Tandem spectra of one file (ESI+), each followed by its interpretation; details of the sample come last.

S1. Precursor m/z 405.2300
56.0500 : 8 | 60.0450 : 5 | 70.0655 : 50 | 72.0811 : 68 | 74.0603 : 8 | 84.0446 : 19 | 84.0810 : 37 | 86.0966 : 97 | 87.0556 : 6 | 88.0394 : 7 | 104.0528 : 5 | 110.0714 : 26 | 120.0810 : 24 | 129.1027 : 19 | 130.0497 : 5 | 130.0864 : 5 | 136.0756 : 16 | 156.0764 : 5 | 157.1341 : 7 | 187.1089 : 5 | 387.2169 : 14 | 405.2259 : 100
Fragments with one fitting formula: 157.1341 C8H17N2O+, 156.0764 C6H10N3O2+, 130.0497 C5H8NO3+, 120.0810 C8H10N+, 88.0394 C3H6NO2+, 87.0556 C3H7N2O+, 86.0966 C5H12N+, 84.0810 C5H10N+, 84.0446 C4H6NO+, 74.0603 C3H8NO+, 72.0811 C4H10N+, 70.0655 C4H8N+, 60.0450 C2H6NO+, 56.0500 C3H6N+. Often a marker: 120.0810 (phenylalanine immonium), 86.0966 (leucine or isoleucine immonium), 84.0810 (lysine or pipecolate immonium); isomers are possible. Tentative formulas, best first: C21H30FN4O3+, score 0.10. RT = 1.9 min

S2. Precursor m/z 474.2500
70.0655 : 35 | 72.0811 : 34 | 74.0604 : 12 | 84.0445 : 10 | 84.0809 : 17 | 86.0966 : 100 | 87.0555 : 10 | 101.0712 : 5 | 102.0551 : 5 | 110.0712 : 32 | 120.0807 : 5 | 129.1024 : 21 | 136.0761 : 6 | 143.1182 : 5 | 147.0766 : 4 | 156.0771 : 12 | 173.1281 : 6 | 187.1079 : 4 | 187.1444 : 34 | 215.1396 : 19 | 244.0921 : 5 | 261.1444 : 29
Fragments with one fitting formula: 120.0807 C8H10N+, 101.0712 C4H9N2O+, 87.0555 C3H7N2O+, 86.0966 C5H12N+, 84.0809 C5H10N+, 84.0445 C4H6NO+, 74.0604 C3H8NO+, 72.0811 C4H10N+, 70.0655 C4H8N+. Often a marker: 86.0966 (leucine or isoleucine immonium), 84.0809 (lysine or pipecolate immonium), 70.0655 (proline immonium); isomers are possible. RT = 1.9 min

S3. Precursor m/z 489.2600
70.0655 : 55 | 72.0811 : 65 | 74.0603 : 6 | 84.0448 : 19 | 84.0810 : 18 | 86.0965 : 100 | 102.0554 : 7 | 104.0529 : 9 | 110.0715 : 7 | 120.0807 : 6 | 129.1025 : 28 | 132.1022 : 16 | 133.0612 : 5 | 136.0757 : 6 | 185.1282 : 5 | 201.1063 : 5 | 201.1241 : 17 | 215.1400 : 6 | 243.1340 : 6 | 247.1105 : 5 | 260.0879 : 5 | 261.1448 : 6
Fragments with one fitting formula: 120.0807 C8H10N+, 102.0554 C4H8NO2+, 86.0965 C5H12N+, 84.0810 C5H10N+, 84.0448 C4H6NO+, 74.0603 C3H8NO+, 72.0811 C4H10N+, 70.0655 C4H8N+. Often a marker: 86.0965 (leucine or isoleucine immonium), 84.0810 (lysine or pipecolate immonium), 84.0448 (glutamate or glutamine fragment); isomers are possible. Tentative formulas, best first: C26H37N2O7+, score 0.17. RT = 1.9 min

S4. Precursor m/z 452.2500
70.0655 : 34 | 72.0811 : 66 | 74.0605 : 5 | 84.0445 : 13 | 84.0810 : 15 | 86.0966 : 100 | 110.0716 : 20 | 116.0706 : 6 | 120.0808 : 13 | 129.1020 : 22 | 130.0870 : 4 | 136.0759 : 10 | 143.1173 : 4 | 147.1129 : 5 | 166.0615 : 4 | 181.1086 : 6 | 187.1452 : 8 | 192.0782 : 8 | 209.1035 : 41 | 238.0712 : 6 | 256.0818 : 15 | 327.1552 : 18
Fragments with one fitting formula: 120.0808 C8H10N+, 116.0706 C5H10NO2+, 86.0966 C5H12N+, 84.0810 C5H10N+, 84.0445 C4H6NO+, 72.0811 C4H10N+, 70.0655 C4H8N+. Often a marker: 86.0966 (leucine or isoleucine immonium), 84.0810 (lysine or pipecolate immonium), 70.0655 (proline immonium); isomers are possible. RT = 1.9 min

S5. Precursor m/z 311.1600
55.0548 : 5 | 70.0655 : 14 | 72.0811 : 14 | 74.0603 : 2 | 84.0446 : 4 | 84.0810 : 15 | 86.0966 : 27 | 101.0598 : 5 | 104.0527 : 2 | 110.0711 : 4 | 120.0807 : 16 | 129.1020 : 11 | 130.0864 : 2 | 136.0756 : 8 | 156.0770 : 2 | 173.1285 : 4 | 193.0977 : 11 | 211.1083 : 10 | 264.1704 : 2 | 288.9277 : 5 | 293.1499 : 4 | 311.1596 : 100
Ion formula probably C15H23N2O5+. Estimated probability 0.80. RT = 1.9 min.
Peaks:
- 311.1596 C15H23N2O5+ (precursor)
- 293.1499 C15H21N2O4+ (H2O lost)
- 211.1083 C10H15N2O3+
- 193.0977 C10H13N2O2+
- 173.1285 C8H17N2O2+
- 136.0756 C8H10NO+
- 130.0864 C6H12NO2+
- 129.1020 C6H13N2O+
- 120.0807 C8H10N+
- 101.0598 C5H9O2+
- 86.0966 C5H12N+
- 84.0810 C5H10N+
- 84.0446 C4H6NO+
- 74.0603 C3H8NO+
- 72.0811 C4H10N+
- 70.0655 C4H8N+
- 55.0548 C4H7+

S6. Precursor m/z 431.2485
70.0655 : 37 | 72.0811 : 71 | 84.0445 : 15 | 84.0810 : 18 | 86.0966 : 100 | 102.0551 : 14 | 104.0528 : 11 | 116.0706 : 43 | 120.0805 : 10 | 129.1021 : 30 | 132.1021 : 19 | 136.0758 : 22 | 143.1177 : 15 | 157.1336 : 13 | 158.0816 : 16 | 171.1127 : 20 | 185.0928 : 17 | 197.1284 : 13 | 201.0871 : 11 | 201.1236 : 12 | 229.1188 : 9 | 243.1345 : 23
[M+H]+ of C19H34N4O7; a weak lead is CCC(C)C(N)C(=O)NC(C)C(=O)NC(C(=O)NC(CCC(=O)O)C(=O)O)C(C)C or something close to it. Estimated probability 0.51. RT = 1.9 min.
Peaks:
- 243.1345 C11H19N2O4+
- 229.1188 C10H17N2O4+
- 201.1236 C9H17N2O3+
- 201.0871 C8H13N2O4+
- 197.1284 C10H17N2O2+
- 185.0928 C8H13N2O3+
- 171.1127 C8H15N2O2+
- 158.0816 C7H12NO3+
- 157.1336 C8H17N2O+
- 143.1177 C7H15N2O+
- 136.0758 C8H10NO+
- 132.1021 C6H14NO2+
- 129.1021 C6H13N2O+
- 120.0805 C8H10N+
- 116.0706 C5H10NO2+
- 102.0551 C4H8NO2+
- 86.0966 C5H12N+
- 84.0810 C5H10N+
- 84.0445 C4H6NO+
- 72.0811 C4H10N+
- 70.0655 C4H8N+

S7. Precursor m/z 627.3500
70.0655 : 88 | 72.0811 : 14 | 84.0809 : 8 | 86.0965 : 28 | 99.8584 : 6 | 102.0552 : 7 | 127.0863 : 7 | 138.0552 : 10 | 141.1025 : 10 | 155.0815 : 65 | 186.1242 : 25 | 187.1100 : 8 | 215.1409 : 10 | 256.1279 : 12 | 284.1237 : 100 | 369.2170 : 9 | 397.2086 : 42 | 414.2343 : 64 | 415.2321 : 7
Fragments with one fitting formula: 102.0552 C4H8NO2+, 86.0965 C5H12N+, 84.0809 C5H10N+, 72.0811 C4H10N+, 70.0655 C4H8N+. Often a marker: 86.0965 (leucine or isoleucine immonium), 70.0655 (proline immonium); isomers are possible. RT = 1.9 min

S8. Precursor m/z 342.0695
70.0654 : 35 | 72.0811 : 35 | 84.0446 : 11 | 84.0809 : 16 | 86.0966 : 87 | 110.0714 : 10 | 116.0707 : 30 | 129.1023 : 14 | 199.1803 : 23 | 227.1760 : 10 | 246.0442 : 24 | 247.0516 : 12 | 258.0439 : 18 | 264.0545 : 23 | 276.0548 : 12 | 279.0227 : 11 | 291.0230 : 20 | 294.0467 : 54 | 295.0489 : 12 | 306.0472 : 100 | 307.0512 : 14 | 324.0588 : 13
Mass differences fit H2O to 324.0588, 2 H2O to 306.0472. Fragments with one fitting formula: 116.0707 C5H10NO2+, 86.0966 C5H12N+, 84.0809 C5H10N+, 84.0446 C4H6NO+, 72.0811 C4H10N+, 70.0654 C4H8N+. Often a marker: 86.0966 (leucine or isoleucine immonium), 84.0809 (lysine or pipecolate immonium), 70.0654 (proline immonium); isomers are possible. RT = 1.9 min

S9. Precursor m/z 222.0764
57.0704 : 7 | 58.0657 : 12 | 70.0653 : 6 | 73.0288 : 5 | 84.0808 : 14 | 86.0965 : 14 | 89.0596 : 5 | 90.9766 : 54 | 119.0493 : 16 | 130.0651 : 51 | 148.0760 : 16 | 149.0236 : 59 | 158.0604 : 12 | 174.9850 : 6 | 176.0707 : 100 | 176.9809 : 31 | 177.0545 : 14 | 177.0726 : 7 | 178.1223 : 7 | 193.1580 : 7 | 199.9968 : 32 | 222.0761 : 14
Likely formula C11H11NO4 ([M+H]+, ion C11H12NO4+). Estimated probability 0.75. RT = 2.0 min.
Peaks:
- 222.0761 C11H12NO4+ (precursor)
- 177.0545 C10H9O3+ (CH3NO lost)
- 176.0707 C10H10NO2+ (CH2O2 lost)
- 158.0604 C10H8NO+ (CH2O2 + H2O lost)
- 149.0236 C8H5O3+ (C3H7NO lost)
- 148.0760 C9H10NO+ (C2H2O3 lost)
- 130.0651 C9H8N+ (C2H4O4 lost)
- 119.0493 C8H7O+
- 73.0288 C3H5O2+
- 70.0653 C4H8N+
- 58.0657 C3H8N+

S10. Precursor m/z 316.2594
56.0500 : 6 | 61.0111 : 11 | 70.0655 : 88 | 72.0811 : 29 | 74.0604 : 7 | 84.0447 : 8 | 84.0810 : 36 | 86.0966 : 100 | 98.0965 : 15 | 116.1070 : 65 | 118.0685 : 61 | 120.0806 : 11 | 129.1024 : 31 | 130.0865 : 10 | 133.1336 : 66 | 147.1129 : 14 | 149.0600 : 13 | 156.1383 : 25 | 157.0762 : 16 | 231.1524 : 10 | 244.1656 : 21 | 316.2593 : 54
Tentative formulas, best first: C16H34N3O3+, score 0.77. Top candidate: [M+H]+ of C16H33N3O3. Assuming C16H34N3O3+: fragment formulas: 244.1656 C11H22N3O3+, 156.1383 C9H18NO+, 149.0600 C9H9O2+, 147.1129 C6H15N2O2+, 133.1336 C6H17N2O+, 130.0865 C6H12NO2+, 129.1024 C6H13N2O+, 120.0806 C8H10N+, 116.1070 C6H14NO+, 98.0965 C6H12N+, 86.0966 C5H12N+, 84.0810 C5H10N+, 84.0447 C4H6NO+, 74.0604 C3H8NO+, 72.0811 C4H10N+, 70.0655 C4H8N+, 56.0500 C3H6N+. RT = 2.0 min

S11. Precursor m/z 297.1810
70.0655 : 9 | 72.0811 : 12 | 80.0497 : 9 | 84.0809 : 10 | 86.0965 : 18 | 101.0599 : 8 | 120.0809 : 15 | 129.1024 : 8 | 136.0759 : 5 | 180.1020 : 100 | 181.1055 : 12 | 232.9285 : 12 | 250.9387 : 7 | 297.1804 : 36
Ion formula probably C15H25N2O4+. This scan alone may not settle the call. Estimated probability 0.69. RT = 2.0 min.
Peaks:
- 297.1804 C15H25N2O4+ (precursor)
- 180.1020 C10H14NO2+
- 136.0759 C8H10NO+
- 129.1024 C6H13N2O+
- 120.0809 C8H10N+
- 101.0599 C5H9O2+
- 86.0965 C5H12N+
- 84.0809 C5H10N+
- 80.0497 C5H6N+
- 72.0811 C4H10N+
- 70.0655 C4H8N+

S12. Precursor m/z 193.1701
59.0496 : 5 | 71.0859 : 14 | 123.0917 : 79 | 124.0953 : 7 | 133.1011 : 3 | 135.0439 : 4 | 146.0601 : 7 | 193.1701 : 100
Ion formula probably C12H21N2+. Estimated probability 0.88. RT = 2.0 min.
Peaks:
- 193.1701 C12H21N2+ (precursor)
- 133.1011 C10H13+ (C2H8N2 lost)
- 123.0917 C7H11N2+ (C5H10 lost)
- 71.0859 C5H11+

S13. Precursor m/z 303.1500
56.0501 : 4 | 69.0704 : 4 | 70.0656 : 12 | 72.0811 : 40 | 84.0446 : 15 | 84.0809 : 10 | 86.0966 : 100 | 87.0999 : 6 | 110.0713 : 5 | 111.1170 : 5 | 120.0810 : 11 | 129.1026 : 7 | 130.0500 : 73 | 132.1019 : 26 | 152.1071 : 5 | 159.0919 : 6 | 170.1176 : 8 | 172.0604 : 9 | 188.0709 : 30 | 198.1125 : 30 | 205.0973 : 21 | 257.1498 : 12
Fragments with one fitting formula: 130.0500 C5H8NO3+, 120.0810 C8H10N+, 111.1170 C8H15+, 86.0966 C5H12N+, 84.0809 C5H10N+, 84.0446 C4H6NO+, 72.0811 C4H10N+, 70.0656 C4H8N+. Often a marker: 86.0966 (leucine or isoleucine immonium); isomers are possible. RT = 2.0 min

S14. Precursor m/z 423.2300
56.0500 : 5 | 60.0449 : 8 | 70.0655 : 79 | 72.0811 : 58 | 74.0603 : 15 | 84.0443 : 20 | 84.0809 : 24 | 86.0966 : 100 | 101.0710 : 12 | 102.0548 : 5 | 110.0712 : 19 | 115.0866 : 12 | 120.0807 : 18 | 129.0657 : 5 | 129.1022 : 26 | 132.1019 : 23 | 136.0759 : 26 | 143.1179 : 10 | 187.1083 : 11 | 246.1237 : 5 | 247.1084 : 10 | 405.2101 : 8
Fragments with one fitting formula: 120.0807 C8H10N+, 115.0866 C5H11N2O+, 101.0710 C4H9N2O+, 86.0966 C5H12N+, 84.0809 C5H10N+, 84.0443 C4H6NO+, 74.0603 C3H8NO+, 72.0811 C4H10N+, 70.0655 C4H8N+, 60.0449 C2H6NO+, 56.0500 C3H6N+. Often a marker: 120.0807 (phenylalanine immonium), 86.0966 (leucine or isoleucine immonium), 84.0809 (lysine or pipecolate immonium); isomers are possible. Tentative formulas, best first: C25H31N2O4+, score 0.09. RT = 2.0 min

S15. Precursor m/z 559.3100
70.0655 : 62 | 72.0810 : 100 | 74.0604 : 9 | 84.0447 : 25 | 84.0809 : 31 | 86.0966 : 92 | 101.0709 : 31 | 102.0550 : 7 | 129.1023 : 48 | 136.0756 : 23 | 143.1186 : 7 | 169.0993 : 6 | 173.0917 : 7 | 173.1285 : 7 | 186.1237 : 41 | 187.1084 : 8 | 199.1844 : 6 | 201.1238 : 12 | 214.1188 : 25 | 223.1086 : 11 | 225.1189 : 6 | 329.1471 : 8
Fragments with one fitting formula: 143.1186 C7H15N2O+, 102.0550 C4H8NO2+, 101.0709 C4H9N2O+, 86.0966 C5H12N+, 84.0809 C5H10N+, 84.0447 C4H6NO+, 74.0604 C3H8NO+, 72.0810 C4H10N+, 70.0655 C4H8N+. Often a marker: 86.0966 (leucine or isoleucine immonium), 84.0809 (lysine or pipecolate immonium), 84.0447 (glutamate or glutamine fragment); isomers are possible. RT = 2.0 min

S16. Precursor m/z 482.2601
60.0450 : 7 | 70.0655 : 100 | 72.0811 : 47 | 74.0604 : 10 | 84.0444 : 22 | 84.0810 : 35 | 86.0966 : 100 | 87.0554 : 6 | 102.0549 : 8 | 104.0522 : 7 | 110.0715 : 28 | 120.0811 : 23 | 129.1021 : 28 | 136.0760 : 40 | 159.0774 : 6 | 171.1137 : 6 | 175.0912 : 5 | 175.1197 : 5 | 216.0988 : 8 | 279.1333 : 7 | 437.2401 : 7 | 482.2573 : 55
Likely formula C20H37N5O7 ([M+Na]+, ion C20H37N5NaO7+). Another ion of the same compound would help confirm this. Estimated probability 0.87. RT = 2.0 min.
Peaks:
- 482.2573 C20H37N5NaO7+ (precursor)
- 437.2401 C19H34N4NaO6+ (CH3NO lost)
- 136.0760 C8H10NO+
- 129.1021 C6H13N2O+
- 120.0811 C8H10N+
- 110.0715 C5H8N3+
- 102.0549 C4H8NO2+
- 87.0554 C3H7N2O+
- 86.0966 C5H12N+
- 84.0810 C5H10N+
- 84.0444 C4H6NO+
- 74.0604 C3H8NO+
- 72.0811 C4H10N+
- 70.0655 C4H8N+
- 60.0450 C2H6NO+

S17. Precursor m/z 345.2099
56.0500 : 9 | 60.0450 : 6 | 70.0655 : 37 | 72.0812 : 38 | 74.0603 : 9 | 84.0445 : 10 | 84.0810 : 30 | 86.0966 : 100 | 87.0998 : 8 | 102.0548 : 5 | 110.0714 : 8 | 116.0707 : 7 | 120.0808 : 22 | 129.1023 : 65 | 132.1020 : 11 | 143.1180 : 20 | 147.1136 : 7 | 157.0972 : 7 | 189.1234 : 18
Likely formula C15H28N4O5 ([M+H]+, ion C15H29N4O5+). Estimated probability 0.78. RT = 2.0 min.
Peaks:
- 189.1234 C8H17N2O3+
- 157.0972 C7H13N2O2+
- 147.1136 C6H15N2O2+
- 143.1180 C7H15N2O+
- 132.1020 C6H14NO2+
- 129.1023 C6H13N2O+
- 120.0808 C8H10N+
- 116.0707 C5H10NO2+
- 110.0714 C5H8N3+
- 102.0548 C4H8NO2+
- 86.0966 C5H12N+
- 84.0810 C5H10N+
- 84.0445 C4H6NO+
- 74.0603 C3H8NO+
- 72.0812 C4H10N+
- 70.0655 C4H8N+
- 60.0450 C2H6NO+
- 56.0500 C3H6N+

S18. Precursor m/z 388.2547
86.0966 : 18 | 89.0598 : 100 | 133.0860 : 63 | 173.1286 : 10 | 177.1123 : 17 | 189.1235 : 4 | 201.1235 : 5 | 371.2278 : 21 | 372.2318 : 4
[M+NH4]+ of C16H34O9, probably Octaethylene glycol, OCCOCCOCCOCCOCCOCCOCCOCCO. Estimated probability 0.88. RT = 2.0 min.
Candidates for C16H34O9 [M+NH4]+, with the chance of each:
- Octaethylene glycol, OCCOCCOCCOCCOCCOCCOCCOCCO (88%)
- other (12%)
Peaks:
- 371.2278 C16H35O9+ (NH3 lost)
- 177.1123 C8H17O4+
- 133.0860 C6H13O3+
- 89.0598 C4H9O2+

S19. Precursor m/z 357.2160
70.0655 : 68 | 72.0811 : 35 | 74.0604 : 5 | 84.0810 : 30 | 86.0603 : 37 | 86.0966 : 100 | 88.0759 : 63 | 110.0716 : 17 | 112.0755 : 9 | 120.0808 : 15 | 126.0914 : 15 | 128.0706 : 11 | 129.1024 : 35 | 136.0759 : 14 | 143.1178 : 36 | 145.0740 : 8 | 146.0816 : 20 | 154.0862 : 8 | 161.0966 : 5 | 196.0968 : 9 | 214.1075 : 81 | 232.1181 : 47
Fragments with one fitting formula: 146.0816 C6H12NO3+, 120.0808 C8H10N+, 88.0759 C4H10NO+, 86.0966 C5H12N+, 86.0603 C4H8NO+, 84.0810 C5H10N+, 74.0604 C3H8NO+, 72.0811 C4H10N+, 70.0655 C4H8N+. Often a marker: 120.0808 (phenylalanine immonium), 86.0966 (leucine or isoleucine immonium), 84.0810 (lysine or pipecolate immonium); isomers are possible. RT = 2.1 min

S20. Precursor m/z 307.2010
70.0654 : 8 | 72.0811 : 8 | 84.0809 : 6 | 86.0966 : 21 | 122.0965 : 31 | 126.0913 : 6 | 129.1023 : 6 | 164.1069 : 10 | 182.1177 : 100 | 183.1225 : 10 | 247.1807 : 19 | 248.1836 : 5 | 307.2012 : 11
Ion formula probably C17H27N2O3+. Estimated probability 0.51. RT = 2.1 min.
Peaks:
- 307.2012 C17H27N2O3+ (precursor)
- 247.1807 C15H23N2O+ (C2H4O2 lost)
- 182.1177 C10H16NO2+
- 164.1069 C10H14NO+
- 129.1023 C6H13N2O+
- 126.0913 C7H12NO+
- 122.0965 C8H12N+
- 86.0966 C5H12N+
- 84.0809 C5H10N+
- 72.0811 C4H10N+
- 70.0654 C4H8N+

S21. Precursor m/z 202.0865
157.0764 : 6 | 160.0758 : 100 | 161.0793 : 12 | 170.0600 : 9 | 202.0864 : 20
Ion formula probably C12H12NO2+. This scan alone may not settle the call. Estimated probability 0.78. RT = 2.1 min.
Peaks:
- 202.0864 C12H12NO2+ (precursor)
- 170.0600 C11H8NO+ (CH4O lost)
- 160.0758 C10H10NO+ (C2H2O lost)

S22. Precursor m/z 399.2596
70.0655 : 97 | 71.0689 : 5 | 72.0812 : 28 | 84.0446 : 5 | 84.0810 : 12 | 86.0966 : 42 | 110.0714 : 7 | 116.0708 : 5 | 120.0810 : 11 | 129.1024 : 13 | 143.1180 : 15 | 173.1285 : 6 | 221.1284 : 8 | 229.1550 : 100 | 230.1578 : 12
[M+H]+ of C19H34N4O5; a weak lead is CCC(C)C(NC(=O)C1CCCN1C(=O)C(NC(=O)C(C)N)C(C)C)C(=O)O or something close to it. Class: Polypeptides. Estimated probability 0.52. RT = 2.1 min.
Candidates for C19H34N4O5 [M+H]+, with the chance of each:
- CCC(C)C(NC(=O)C1CCCN1C(=O)C(NC(=O)C(C)N)C(C)C)C(=O)O (12%)
- CCC(C)C(NC(=O)C1CCCN1C(=O)C(C)NC(=O)C(N)C(C)C)C(=O)O (in silico) (4%)
- other (84%)
Peaks:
- 229.1550 C11H21N2O3+
- 221.1284 C12H17N2O2+
- 173.1285 C8H17N2O2+
- 143.1180 C7H15N2O+
- 129.1024 C6H13N2O+
- 120.0810 C8H10N+
- 116.0708 C5H10NO2+
- 110.0714 C5H8N3+
- 86.0966 C5H12N+
- 84.0810 C5H10N+
- 84.0446 C4H6NO+
- 72.0812 C4H10N+
- 70.0655 C4H8N+

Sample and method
Source: Rattus norvegicus
Acquired on: Q Exactive
Material: feces
Study: ONR RatStudy
Tags: Sleep Deprivation
